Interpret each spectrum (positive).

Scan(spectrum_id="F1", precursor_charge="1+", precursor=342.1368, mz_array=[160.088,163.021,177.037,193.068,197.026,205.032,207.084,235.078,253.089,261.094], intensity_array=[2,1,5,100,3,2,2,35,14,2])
Formula candidates: C16H24NO5S+, score 0.88. Assuming C16H24NO5S+: fragments: 253.089 C13H17O3S+, 235.078 C13H15O2S+, 193.068 C11H13OS+, 177.037 C10H9OS+. RT 9.4 min.

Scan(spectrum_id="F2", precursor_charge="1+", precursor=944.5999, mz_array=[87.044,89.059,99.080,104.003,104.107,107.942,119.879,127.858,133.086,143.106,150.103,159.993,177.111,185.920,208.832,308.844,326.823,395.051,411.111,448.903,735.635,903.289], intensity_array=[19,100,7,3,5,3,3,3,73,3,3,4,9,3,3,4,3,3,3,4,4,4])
Tentative composition C42H90NO21+. RT 10.5 min.
Annotated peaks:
- 87.044: C4H7O2+
- 89.059: C4H9O2+
- 99.080: C6H11O+
- 133.086: C6H13O3+
- 177.111: C8H17O4+

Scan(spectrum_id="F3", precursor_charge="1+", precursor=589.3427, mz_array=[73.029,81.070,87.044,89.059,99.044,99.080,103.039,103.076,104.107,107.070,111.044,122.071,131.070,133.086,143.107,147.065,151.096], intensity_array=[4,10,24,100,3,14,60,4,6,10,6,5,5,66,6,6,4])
Tentative composition C26H53O14+. RT 9.0 min.
Annotated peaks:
- 81.070: C6H9+
- 87.044: C4H7O2+
- 89.059: C4H9O2+
- 99.080: C6H11O+
- 103.039: C4H7O3+
- 103.076: C5H11O2+
- 107.070: C4H11O3+
- 111.044: C6H7O2+
- 131.070: C6H11O3+
- 133.086: C6H13O3+
- 143.107: C8H15O2+
- 147.065: C6H11O4+

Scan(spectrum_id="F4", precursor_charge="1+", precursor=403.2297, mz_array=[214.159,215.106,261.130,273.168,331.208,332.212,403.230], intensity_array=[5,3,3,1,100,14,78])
Likely formula C18H36O8 ([M+Na]+, ion C18H36NaO8+). RT 10.3 min.
Structure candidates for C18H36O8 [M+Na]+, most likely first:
- CC(O)COC(C)COC(C)COC(C)COC(C)COCCC(=O)O, p=30%
- CCC(C)COCCOCCOCCOCCOCCOCCC(=O)O, p=12%
- CC(O)COC(C)COC(C)COC(C)COC(C)COC(C)C(=O)O (in silico), p=3%
- other, p=55%
Annotated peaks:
- 331.208: C15H32NaO6+ (loss of C3H4O2)
- 403.230: C18H36NaO8+ precursor

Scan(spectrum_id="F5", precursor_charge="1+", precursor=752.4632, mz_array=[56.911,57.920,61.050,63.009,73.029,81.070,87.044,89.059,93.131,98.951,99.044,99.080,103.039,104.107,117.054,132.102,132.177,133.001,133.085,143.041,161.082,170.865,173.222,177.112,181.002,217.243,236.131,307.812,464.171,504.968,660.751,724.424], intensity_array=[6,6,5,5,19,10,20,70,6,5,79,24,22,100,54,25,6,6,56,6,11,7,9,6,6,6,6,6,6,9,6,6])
Tentative composition C33H70NO17+. RT 9.9 min.
Annotated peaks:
- 73.029: C3H5O2+
- 81.070: C6H9+
- 87.044: C4H7O2+
- 89.059: C4H9O2+
- 99.044: C5H7O2+
- 99.080: C6H11O+
- 103.039: C4H7O3+
- 117.054: C5H9O3+
- 133.085: C6H13O3+
- 177.112: C8H17O4+

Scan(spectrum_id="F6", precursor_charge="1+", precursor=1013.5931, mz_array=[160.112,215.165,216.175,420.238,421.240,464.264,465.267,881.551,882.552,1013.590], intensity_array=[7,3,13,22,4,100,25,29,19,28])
Losses from the precursor: C5H8O4 to 881.551. Low-mass fragments fit 160.112 C11H14N+. RT 9.0 min.

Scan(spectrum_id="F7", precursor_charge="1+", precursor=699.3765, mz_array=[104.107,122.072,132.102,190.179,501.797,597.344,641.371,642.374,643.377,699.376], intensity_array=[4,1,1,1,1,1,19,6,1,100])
Likely formula C30H60O16 ([M+Na]+, ion C30H60NaO16+). Another ion of the same compound would help confirm this. RT 9.4 min.
Annotated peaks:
- 597.344: C26H54NaO13+
- 641.371: C28H58NaO14+ (loss of C2H2O2)
- 699.376: C30H60NaO16+ precursor

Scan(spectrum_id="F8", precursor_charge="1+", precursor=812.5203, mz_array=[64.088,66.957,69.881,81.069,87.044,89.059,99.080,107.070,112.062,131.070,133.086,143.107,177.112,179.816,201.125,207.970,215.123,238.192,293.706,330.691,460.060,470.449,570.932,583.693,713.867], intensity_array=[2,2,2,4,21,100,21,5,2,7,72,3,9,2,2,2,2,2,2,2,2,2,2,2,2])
Likely formula C36H74O18 ([M+NH4]+, ion C36H78NO18+). Likely class: Organooxygen compounds. RT 9.8 min.
Structure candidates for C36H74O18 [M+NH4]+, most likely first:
- CCC(COCCOCCOCCOCCOCCO)(COCCOCCOCCOCCOCCO)COCCOCCOCCOCCOCCO, p=30%
- CCC(COCCOCCOCCOCCO)(COCCOCCOCCOCCO)COCCOCCOCCOCCOCCOCCOCCO (in silico), p=5%
- CCC(CO)(COCCOCCOCCOCCOCCOCCOCCO)COCCOCCOCCOCCOCCOCCOCCOCCO (in silico), p=4%
- other, p=61%
Annotated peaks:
- 81.069: C6H9+
- 87.044: C4H7O2+
- 89.059: C4H9O2+
- 99.080: C6H11O+
- 107.070: C4H11O3+
- 131.070: C6H11O3+
- 133.086: C6H13O3+
- 177.112: C8H17O4+

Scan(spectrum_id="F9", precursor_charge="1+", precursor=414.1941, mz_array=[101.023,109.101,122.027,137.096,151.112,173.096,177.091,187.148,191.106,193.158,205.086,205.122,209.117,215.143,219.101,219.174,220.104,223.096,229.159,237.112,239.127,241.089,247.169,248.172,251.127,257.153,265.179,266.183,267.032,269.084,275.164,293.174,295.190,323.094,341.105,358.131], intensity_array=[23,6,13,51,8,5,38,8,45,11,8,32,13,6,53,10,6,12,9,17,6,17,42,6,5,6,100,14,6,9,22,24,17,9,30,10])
Likely formula C20H31NO6S ([M+H]+, ion C20H32NO6S+). RT 9.4 min.
Annotated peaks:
- 101.023: C4H5O3+
- 109.101: C8H13+
- 122.027: C3H8NO2S+
- 137.096: C9H13O+
- 151.112: C10H15O+
- 173.096: C12H13O+
- 177.091: C11H13O2+
- 187.148: C14H19+
- 191.106: C12H15O2+
- 193.158: C13H21O+
- 205.086: C12H13O3+
- 205.122: C13H17O2+
- 209.117: C12H17O3+
- 215.143: C15H19O+
- 219.101: C13H15O3+
- 219.174: C15H23O+
- 223.096: C12H15O4+
- 229.159: C16H21O+
- 237.112: C13H17O4+
- 239.127: C13H19O4+
- 241.089: C12H17O3S+
- 247.169: C16H23O2+
- 251.127: C14H19O4+
- 257.153: C17H21O2+
- 265.179: C16H25O3+
- 269.084: C13H17O4S+
- 275.164: C17H23O3+
- 293.174: C17H25O4+
- 295.190: C17H27O4+
- 341.105: C16H21O6S+ (loss of C4H11N)
- 358.131: C16H24NO6S+ (loss of C4H8)

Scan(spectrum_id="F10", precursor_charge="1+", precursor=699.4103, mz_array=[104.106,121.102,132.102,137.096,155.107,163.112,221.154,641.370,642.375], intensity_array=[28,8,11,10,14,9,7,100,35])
Low-mass fragments fit 163.112 C11H15O+, 155.107 C9H15O2+, 137.096 C9H13O+, 132.102 C6H14NO2+, 121.102 C9H13+, 104.106 C5H14NO+. RT 9.4 min.

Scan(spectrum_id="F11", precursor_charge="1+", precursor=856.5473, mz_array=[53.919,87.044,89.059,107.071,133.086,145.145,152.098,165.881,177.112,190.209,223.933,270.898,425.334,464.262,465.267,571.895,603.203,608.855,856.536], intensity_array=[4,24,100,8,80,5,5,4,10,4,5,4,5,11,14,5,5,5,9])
Low-mass fragments fit 133.086 C6H13O3+, 107.071 C4H11O3+, 89.059 C4H9O2+, 87.044 C4H7O2+. RT 10.1 min.

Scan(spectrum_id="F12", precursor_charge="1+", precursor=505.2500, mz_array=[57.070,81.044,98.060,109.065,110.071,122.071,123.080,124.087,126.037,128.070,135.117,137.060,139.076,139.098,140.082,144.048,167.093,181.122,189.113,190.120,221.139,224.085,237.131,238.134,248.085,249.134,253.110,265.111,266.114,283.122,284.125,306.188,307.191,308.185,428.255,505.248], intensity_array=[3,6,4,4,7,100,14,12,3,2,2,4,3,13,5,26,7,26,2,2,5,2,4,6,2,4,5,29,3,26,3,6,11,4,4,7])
Low-mass fragments fit 167.093 C7H11N4O+, 140.082 C6H10N3O+, 139.098 C6H11N4+, 124.087 C6H10N3+, 123.080 C8H11O+, 122.071 C6H8N3+, 110.071 C5H8N3+, 81.044 C4H5N2+. RT 9.4 min.

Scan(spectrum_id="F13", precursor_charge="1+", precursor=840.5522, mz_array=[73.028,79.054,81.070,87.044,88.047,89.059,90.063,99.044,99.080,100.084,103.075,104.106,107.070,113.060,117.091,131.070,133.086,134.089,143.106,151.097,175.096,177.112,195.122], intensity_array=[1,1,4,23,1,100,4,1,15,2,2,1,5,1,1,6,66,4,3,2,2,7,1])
Tentative composition C38H82NO18+. RT 9.9 min.
Annotated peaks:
- 81.070: C6H9+
- 87.044: C4H7O2+
- 89.059: C4H9O2+
- 99.080: C6H11O+
- 107.070: C4H11O3+
- 131.070: C6H11O3+
- 133.086: C6H13O3+
- 177.112: C8H17O4+

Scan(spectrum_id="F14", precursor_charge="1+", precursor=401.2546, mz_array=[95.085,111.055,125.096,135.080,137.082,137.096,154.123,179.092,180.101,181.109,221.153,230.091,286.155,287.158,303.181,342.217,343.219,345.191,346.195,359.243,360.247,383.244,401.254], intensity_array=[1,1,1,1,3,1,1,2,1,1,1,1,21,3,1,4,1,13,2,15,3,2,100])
Likely formula C22H32N4O3 ([M+H]+, ion C22H33N4O3+). RT 9.9 min.
Annotated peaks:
- 137.082: C6H9N4+
- 137.096: C9H13O+
- 179.092: C8H11N4O+
- 230.091: C12H12N3O2+
- 286.155: C16H20N3O2+
- 303.181: C16H23N4O2+ (loss of C6H10O)
- 342.217: C20H28N3O2+ (loss of C2H5NO)
- 345.191: C18H25N4O3+ (loss of C4H8)
- 359.243: C20H31N4O2+ (loss of C2H2O)
- 383.244: C22H31N4O2+ (loss of H2O)
- 401.254: C22H33N4O3+ precursor

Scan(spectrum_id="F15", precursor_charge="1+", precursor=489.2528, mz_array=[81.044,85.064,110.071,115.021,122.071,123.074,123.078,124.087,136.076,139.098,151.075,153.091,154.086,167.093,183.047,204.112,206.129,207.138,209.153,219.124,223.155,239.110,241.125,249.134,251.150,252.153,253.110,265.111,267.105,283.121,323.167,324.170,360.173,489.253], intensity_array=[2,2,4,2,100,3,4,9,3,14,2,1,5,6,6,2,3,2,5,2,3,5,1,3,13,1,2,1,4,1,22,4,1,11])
Formula candidates: C25H37N4O4S+, score 0.28. Low-mass fragments fit 167.093 C7H11N4O+, 139.098 C6H11N4+, 124.087 C6H10N3+, 122.071 C6H8N3+. RT 8.8 min.

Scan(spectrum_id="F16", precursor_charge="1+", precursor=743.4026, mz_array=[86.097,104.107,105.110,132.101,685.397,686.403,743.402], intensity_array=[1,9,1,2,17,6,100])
Low-mass fragments fit 132.101 C6H14NO2+, 104.107 C5H14NO+, 86.097 C5H12N+. RT 9.7 min.

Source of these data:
Organism: Ostreopsis
Instrument: LTQ Orbitrap Elite
Extract: PPL solid phase extraction at pH 8
Material: culture supernatant
Data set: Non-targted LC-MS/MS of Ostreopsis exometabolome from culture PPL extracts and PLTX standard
